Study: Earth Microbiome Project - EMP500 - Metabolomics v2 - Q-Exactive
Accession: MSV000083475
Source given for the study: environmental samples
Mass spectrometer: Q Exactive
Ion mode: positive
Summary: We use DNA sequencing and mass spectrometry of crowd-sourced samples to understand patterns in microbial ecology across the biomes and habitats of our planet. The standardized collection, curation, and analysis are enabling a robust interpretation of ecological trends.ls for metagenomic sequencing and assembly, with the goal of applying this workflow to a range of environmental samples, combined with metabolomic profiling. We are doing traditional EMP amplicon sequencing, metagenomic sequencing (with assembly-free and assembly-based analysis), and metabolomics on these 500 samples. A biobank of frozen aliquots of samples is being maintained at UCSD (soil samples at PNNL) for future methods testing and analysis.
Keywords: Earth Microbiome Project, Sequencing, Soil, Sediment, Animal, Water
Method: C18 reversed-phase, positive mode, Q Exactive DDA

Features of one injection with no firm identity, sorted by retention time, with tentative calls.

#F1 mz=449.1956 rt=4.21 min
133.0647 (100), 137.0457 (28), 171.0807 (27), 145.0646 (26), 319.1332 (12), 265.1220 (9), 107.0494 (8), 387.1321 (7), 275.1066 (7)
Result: Likely formula C27H28O6 ([M+H]+, ion C27H29O6+).
Annotated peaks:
107.0494 = C7H7O+
133.0647 = C9H9O+
145.0646 = C10H9O+
171.0807 = C12H11O+
265.1220 = C18H17O2+
275.1066 = C19H15O2+
319.1332 = C21H19O3+

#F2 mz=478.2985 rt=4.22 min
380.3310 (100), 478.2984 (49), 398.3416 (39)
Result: Best ion formula, uncertain: C27H44NO4S+.
Annotated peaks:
380.3310 = C27H42N+ loss of H2O4S
398.3416 = C27H44NO+ loss of SO3
478.2984 = precursor

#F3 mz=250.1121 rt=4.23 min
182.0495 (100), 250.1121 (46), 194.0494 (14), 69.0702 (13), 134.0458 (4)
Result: [M+H]+ of C11H15N5S; best candidate, uncertain: N-(3-methylbut-2-enyl)-2-methylsulfanyl-7H-purin-6-amine, CSc1nc(NCC=C(C)C)c2[nH]cnc2n1.
Annotated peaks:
69.0702 = C5H9+
182.0495 = C6H8N5S+ loss of C5H8
194.0494 = C7H8N5S+ loss of C4H8
250.1121 = precursor
Candidates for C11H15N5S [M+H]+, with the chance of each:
N-(3-methylbut-2-enyl)-2-methylsulfanyl-7H-purin-6-amine, CSc1nc(NCC=C(C)C)c2[nH]cnc2n1 0.62
not listed 0.38

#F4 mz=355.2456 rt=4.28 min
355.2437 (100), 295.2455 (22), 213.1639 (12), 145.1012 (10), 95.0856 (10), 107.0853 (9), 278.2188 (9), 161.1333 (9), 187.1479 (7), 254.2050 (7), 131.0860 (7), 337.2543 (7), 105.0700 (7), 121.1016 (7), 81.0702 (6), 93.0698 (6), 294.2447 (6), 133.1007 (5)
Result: Ion formula C18H36NaO5+; adduct and structure open. This ion alone may not settle the call.
Annotated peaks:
81.0702 = C6H9+
93.0698 = C7H9+
95.0856 = C7H11+
105.0700 = C8H9+
107.0853 = C8H11+
121.1016 = C9H13+
131.0860 = C10H11+
133.1007 = C10H13+
145.1012 = C11H13+
161.1333 = C12H17+
187.1479 = C14H19+
213.1639 = C16H21+
355.2437 = precursor

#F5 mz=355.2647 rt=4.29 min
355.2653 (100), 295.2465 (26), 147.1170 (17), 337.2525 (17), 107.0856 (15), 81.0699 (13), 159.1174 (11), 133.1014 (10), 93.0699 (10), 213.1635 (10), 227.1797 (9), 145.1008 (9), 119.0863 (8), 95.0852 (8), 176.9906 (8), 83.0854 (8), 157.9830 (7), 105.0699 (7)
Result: Fragments with one fitting formula: 147.1170 C11H15+, 145.1008 C11H13+, 133.1014 C10H13+, 107.0856 C8H11+, 105.0699 C8H9+, 95.0852 C7H11+, 93.0699 C7H9+, 83.0854 C6H11+, 81.0699 C6H9+.

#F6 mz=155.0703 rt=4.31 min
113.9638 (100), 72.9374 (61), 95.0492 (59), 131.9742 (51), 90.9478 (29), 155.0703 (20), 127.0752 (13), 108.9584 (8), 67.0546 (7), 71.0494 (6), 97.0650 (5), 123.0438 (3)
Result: Ion formula C8H11O3+; adduct and structure open. Some main peaks are unassigned, so the spectrum may be mixed.

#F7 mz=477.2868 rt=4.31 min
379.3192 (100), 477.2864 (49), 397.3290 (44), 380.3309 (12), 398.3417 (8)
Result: Best ion formula, uncertain: C27H42NO4S+. The selected precursor is its M+1 isotope peak.

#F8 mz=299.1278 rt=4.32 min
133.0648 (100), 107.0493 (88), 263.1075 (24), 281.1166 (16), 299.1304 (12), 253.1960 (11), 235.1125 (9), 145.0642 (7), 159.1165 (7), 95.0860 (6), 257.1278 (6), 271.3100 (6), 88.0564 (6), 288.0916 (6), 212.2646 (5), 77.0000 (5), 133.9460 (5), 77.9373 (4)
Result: [M+H]+ of C18H18O4; probably Enterolactone, O=C1OCC(Cc2cccc(O)c2)C1Cc1cccc(O)c1 or a near isomer.
Annotated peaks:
95.0860 = C7H11+
107.0493 = C7H7O+
133.0648 = C9H9O+
145.0642 = C10H9O+
159.1165 = C12H15+
235.1125 = C17H15O+ loss of CH2O2 + H2O
263.1075 = C18H15O2+ loss of 2 H2O
281.1166 = C18H17O3+ loss of H2O
299.1304 = precursor
Candidates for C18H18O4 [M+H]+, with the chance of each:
Enterolactone, O=C1OCC(Cc2cccc(O)c2)C1Cc1cccc(O)c1 0.26
4,4-bis[(3-hydroxyphenyl)methyl]oxolan-2-one, O=C1CC(Cc2cccc(O)c2)(Cc2cccc(O)c2)CO1 0.03
not listed 0.71

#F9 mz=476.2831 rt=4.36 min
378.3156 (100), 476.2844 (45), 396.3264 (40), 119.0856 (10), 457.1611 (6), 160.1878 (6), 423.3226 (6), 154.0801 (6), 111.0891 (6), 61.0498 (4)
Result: Best ion formula, uncertain: C27H42NO4S+. Class: Steroids and steroid derivatives.
Annotated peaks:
119.0856 = C9H11+
378.3156 = C27H40N+ loss of H2O4S
396.3264 = C27H42NO+ loss of SO3
476.2844 = precursor

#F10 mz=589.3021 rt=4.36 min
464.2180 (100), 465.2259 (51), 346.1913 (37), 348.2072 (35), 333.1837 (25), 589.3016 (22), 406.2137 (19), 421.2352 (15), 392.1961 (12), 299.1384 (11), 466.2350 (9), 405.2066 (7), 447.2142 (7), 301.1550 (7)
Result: Likely formula C33H40N4O6 ([M+H]+, ion C33H41N4O6+). Class: Tetrapyrroles and derivatives.
Annotated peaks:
299.1384 = C17H19N2O3+
301.1550 = C17H21N2O3+
346.1913 = C22H24N3O+
348.2072 = C22H26N3O+
392.1961 = C23H26N3O3+
405.2066 = C26H29O4+
421.2352 = C25H31N3O3+•
464.2180 = C26H30N3O5+
589.3016 = precursor
Candidates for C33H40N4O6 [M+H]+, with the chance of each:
CC=C1C(=CC2=NC(=Cc3[nH]c(CC4NC(=O)C(CC)=C4C)c(C)c3CCC(=O)O)C(CCC(=O)O)=C2C)NC(=O)C1C (in silico) 0.10
not listed 0.90

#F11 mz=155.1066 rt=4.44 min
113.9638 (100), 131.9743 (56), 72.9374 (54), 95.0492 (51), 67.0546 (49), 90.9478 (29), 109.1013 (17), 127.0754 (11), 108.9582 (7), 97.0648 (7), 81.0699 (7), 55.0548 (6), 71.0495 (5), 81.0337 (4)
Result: Best ion formula, uncertain: C9H15O2+. Possibly formed in the source. Some main peaks are unassigned, so the spectrum may be mixed.

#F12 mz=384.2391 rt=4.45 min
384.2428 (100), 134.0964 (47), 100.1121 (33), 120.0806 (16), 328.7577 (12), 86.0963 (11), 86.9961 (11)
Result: Fragments with one fitting formula: 134.0964 C9H12N+, 120.0806 C8H10N+, 100.1121 C6H14N+, 86.0963 C5H12N+. Often a marker: 120.0806 (phenylalanine immonium), 86.0963 (leucine or isoleucine immonium); isomers are possible.

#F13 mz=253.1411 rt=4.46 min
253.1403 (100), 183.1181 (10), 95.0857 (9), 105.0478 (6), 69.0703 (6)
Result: Best ion formula, uncertain: C12H22NaO4+. A better scan would help confirm this.

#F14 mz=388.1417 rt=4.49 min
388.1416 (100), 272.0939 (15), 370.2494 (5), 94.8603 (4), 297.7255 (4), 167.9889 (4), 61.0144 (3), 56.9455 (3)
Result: Ion formula C16H23N5NaO3S+; adduct and structure open. This ion alone may not settle the call.

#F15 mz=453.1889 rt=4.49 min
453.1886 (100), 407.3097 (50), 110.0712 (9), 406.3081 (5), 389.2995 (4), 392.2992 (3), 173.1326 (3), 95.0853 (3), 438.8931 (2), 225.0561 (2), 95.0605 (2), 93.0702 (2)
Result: Ion formula C24H30NaO7+; adduct and structure open. This ion alone may not settle the call.

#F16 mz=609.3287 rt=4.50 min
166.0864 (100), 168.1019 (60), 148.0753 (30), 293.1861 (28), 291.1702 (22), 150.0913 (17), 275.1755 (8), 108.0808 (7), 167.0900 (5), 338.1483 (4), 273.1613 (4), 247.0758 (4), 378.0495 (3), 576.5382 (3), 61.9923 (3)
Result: Likely formula C33H44N4O7 ([M+H]+, ion C33H45N4O7+). Class: Tetrapyrroles and derivatives.
Annotated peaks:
108.0808 = C7H10N+
148.0753 = C9H10NO+
150.0913 = C9H12NO+
166.0864 = C9H12NO2+
168.1019 = C9H14NO2+
275.1755 = C16H23N2O2+
291.1702 = C16H23N2O3+
293.1861 = C16H25N2O3+
Candidates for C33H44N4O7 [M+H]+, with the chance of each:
CCC1=C(C)C(Cc2[nH]c(Cc3[nH]c(CC4NC(=O)C(C)=C4CCO)c(C)c3CCC(=O)O)c(CCC(=O)O)c2C)NC1=O 0.10
not listed 0.90

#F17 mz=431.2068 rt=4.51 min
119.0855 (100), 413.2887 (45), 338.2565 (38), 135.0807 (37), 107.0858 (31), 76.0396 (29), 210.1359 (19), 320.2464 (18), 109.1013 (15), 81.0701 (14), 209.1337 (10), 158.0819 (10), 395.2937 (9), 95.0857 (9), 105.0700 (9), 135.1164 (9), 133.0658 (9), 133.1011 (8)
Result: Ion formula C24H31O7+; adduct and structure open. A better scan would help confirm this.
Annotated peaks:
81.0701 = C6H9+
95.0857 = C7H11+
105.0700 = C8H9+
107.0858 = C8H11+
109.1013 = C8H13+
119.0855 = C9H11+
133.1011 = C10H13+
135.0807 = C9H11O+
135.1164 = C10H15+

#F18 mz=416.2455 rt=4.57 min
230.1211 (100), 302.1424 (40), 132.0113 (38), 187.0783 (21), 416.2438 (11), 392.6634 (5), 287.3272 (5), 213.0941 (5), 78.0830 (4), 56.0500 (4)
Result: Tentative formulas, best first: C21H38NO5S+ (score 0.38, explains 77%).

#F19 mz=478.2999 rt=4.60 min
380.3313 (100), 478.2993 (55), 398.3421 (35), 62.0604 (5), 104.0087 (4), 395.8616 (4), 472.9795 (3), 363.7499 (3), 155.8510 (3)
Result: Best ion formula, uncertain: C27H44NO4S+. A better scan would help confirm this.
Annotated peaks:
62.0604 = C2H8NO+
380.3313 = C27H42N+ loss of H2O4S
398.3421 = C27H44NO+ loss of SO3
478.2993 = precursor

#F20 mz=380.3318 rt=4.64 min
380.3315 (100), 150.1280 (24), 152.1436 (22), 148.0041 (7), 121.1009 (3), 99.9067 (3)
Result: Tentative formulas, best first: C27H42N+ (score 0.66, explains 72%). Under C27H42N+: fragment formulas: 152.1436 C10H18N+, 150.1280 C10H16N+, 121.1009 C9H13+.

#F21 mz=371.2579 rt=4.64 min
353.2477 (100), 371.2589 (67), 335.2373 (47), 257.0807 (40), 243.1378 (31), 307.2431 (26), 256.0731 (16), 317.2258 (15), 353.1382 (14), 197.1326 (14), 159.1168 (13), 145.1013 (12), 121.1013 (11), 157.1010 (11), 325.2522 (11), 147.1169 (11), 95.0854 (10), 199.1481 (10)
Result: Tentatively 3-alpha-7-beta-12-keto, CC(CCC(=O)O)C1CCC2C3C(O)CC4CC(O)CCC4(C)C3CC(=O)C12C or a related isomer (C24H38O5, [M+H-2H2O]+). Class: Steroids and steroid derivatives.
Annotated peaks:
95.0854 = C7H11+
121.1013 = C9H13+
145.1013 = C11H13+
147.1169 = C11H15+
157.1010 = C12H13+
159.1168 = C12H15+
197.1326 = C15H17+
199.1481 = C15H19+
243.1378 = C16H19O2+
317.2258 = C24H29+ loss of 3 H2O
325.2522 = C23H33O+ loss of CH2O2
335.2373 = C24H31O+ loss of 2 H2O
353.2477 = C24H33O2+ loss of H2O
371.2589 = precursor
Candidates, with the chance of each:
3-alpha-7-beta-12-keto, CC(CCC(=O)O)C1CCC2C3C(O)CC4CC(O)CCC4(C)C3CC(=O)C12C as [M+H-2H2O]+ 0.33
9(11),(5beta)-Cholenic acid-3alpha-ol-12-one, CC(CCC(=O)O)C1CCC2C3CCC4CC(O)CCC4(C)C3=CC(=O)C12C as [M+H-H2O]+ 0.07
CC(CCC(=O)O)C1CCC2C3CCC4CC(O)CCC4(C)C3C(O)C(=O)C12C as [M+H-2H2O]+ 0.06
not listed 0.54

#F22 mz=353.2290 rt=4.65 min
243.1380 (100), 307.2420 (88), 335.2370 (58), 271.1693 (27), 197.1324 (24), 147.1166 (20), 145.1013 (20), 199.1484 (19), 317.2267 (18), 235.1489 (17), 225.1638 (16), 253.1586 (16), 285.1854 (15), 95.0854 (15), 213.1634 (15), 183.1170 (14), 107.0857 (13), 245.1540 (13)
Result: Fragments with one fitting formula: 147.1166 C11H15+, 145.1013 C11H13+, 107.0857 C8H11+, 95.0854 C7H11+.

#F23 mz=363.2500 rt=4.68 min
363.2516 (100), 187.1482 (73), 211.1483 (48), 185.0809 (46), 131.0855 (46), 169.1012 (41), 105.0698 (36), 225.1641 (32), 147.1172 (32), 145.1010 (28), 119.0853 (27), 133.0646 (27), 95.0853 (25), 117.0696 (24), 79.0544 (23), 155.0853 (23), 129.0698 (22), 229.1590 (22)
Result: Fragments with one fitting formula: 155.0853 C12H11+, 147.1172 C11H15+, 145.1010 C11H13+, 131.0855 C10H11+, 129.0698 C10H9+, 119.0853 C9H11+, 117.0696 C9H9+, 105.0698 C8H9+, 95.0853 C7H11+, 79.0544 C6H7+.

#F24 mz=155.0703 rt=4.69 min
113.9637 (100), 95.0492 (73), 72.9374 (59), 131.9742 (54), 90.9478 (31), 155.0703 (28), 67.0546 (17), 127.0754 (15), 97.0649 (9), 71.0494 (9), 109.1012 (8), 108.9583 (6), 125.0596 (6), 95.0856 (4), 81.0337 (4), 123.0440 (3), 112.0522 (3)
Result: Ion formula C8H11O3+; adduct and structure open. Some main peaks are unassigned, so the spectrum may be mixed.

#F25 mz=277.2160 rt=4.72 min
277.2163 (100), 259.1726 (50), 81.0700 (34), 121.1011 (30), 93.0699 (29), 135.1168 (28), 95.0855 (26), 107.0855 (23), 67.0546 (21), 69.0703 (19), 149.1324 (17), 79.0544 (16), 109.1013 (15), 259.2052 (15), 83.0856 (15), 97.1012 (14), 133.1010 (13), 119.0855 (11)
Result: Ion formula C18H29O2+; adduct and structure open. Class: Fatty Acyls.
Annotated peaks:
67.0546 = C5H7+
69.0703 = C5H9+
79.0544 = C6H7+
81.0700 = C6H9+
83.0856 = C6H11+
93.0699 = C7H9+
95.0855 = C7H11+
97.1012 = C7H13+
107.0855 = C8H11+
109.1013 = C8H13+
119.0855 = C9H11+
121.1011 = C9H13+
133.1010 = C10H13+
135.1168 = C10H15+
149.1324 = C11H17+
259.2052 = C18H27O+ loss of H2O
277.2163 = precursor
